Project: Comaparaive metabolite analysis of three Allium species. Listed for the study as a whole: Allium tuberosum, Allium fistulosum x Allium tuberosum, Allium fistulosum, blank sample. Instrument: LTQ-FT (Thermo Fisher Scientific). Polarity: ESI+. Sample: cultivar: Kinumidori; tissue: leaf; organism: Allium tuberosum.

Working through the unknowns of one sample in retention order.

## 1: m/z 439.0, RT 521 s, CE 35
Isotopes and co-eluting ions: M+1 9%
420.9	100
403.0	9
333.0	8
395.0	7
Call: Likely inorganic or metal-containing ion. This scan alone may not settle the call. Estimated probability 0.78.

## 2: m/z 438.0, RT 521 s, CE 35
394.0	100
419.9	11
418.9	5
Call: Likely inorganic or metal-containing ion. This scan alone may not settle the call. Estimated probability 0.78.

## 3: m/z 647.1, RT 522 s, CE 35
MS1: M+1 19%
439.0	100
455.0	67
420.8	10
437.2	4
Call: Likely inorganic or metal-containing ion. Estimated probability 0.65.

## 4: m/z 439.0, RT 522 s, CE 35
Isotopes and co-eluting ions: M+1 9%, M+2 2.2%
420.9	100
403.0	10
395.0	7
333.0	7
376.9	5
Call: Likely inorganic or metal-containing ion. This scan alone may not settle the call. Estimated probability 0.78.

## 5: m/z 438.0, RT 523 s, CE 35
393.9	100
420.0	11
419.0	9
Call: Likely inorganic or metal-containing ion. Estimated probability 0.65.

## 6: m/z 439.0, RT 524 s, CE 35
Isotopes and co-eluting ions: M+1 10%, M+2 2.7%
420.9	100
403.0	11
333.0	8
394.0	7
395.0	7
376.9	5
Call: Likely inorganic or metal-containing ion. Estimated probability 0.65.

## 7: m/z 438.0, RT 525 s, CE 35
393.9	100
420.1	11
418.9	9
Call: Likely inorganic or metal-containing ion. Estimated probability 0.65.

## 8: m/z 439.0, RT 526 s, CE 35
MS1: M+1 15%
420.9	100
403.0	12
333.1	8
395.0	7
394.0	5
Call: Likely inorganic or metal-containing ion. Estimated probability 0.65.

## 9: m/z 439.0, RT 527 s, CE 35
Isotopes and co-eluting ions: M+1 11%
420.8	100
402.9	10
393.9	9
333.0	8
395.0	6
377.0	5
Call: Likely inorganic or metal-containing ion. This scan alone may not settle the call. Estimated probability 0.78.

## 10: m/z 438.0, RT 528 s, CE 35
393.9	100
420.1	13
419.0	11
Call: Likely inorganic or metal-containing ion. Estimated probability 0.65.

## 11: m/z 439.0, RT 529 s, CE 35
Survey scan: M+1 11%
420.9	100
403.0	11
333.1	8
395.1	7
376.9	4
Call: Likely inorganic or metal-containing ion. This scan alone may not settle the call. Estimated probability 0.78.

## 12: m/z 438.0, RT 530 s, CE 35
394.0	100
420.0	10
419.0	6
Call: Likely inorganic or metal-containing ion. This scan alone may not settle the call. Estimated probability 0.78.

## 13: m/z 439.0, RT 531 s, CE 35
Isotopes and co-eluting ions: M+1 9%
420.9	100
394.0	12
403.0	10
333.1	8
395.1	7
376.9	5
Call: Likely inorganic or metal-containing ion. Estimated probability 0.80.

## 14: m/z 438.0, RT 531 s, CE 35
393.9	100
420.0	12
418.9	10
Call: Likely inorganic or metal-containing ion. Estimated probability 0.80.

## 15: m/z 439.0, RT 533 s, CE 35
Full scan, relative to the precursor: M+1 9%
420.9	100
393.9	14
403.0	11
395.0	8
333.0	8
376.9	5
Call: Likely inorganic or metal-containing ion. Estimated probability 0.80.

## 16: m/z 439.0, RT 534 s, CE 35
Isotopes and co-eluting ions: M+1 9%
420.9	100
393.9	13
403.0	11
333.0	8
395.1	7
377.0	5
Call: Likely inorganic or metal-containing ion. Estimated probability 0.80.

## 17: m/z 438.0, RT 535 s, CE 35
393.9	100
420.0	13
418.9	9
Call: Likely inorganic or metal-containing ion. This scan alone may not settle the call. Estimated probability 0.78.

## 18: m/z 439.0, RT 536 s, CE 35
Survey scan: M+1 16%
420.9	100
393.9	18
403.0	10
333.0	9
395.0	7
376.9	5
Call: Likely inorganic or metal-containing ion. This scan alone may not settle the call. Estimated probability 0.78.

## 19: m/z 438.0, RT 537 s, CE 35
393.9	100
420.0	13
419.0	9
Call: Likely inorganic or metal-containing ion. Estimated probability 0.80.
